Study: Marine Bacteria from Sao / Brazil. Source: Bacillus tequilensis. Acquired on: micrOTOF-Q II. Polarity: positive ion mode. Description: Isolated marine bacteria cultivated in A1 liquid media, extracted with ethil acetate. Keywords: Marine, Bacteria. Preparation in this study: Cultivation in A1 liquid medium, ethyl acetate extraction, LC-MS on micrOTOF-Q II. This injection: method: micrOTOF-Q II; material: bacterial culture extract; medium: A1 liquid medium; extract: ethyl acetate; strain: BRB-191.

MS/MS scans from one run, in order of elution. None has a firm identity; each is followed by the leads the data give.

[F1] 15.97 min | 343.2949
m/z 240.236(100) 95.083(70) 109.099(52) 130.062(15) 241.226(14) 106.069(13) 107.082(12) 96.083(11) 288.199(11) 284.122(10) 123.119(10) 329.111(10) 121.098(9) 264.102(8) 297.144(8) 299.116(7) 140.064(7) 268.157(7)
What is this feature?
Best ion formula, uncertain: C19H39N2O3+.

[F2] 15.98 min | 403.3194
m/z 385.312(100) [C26H41O2+ loss of H2O] 387.209(40) 386.323(30) 367.298(22) [C26H39O+ loss of 2 H2O] 105.068(19) [C8H9+] 107.081(13) 106.064(10) 95.084(8) [C7H11+] 282.107(8) 384.157(7) 119.085(7) [C9H11+] 111.076(7) 253.196(7) 131.079(6) 129.066(6) 401.360(6) 298.118(5) 401.188(5)
What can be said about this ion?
Best ion formula, uncertain: C26H43O3+. (p = 0.60)

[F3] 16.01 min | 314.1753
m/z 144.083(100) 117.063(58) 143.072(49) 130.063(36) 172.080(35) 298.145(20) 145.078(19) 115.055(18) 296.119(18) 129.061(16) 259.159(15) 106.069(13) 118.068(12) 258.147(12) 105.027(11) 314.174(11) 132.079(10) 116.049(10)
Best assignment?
Best ion formula, uncertain: C19H24NO3+. Some main peaks are unassigned, so the spectrum may be mixed.
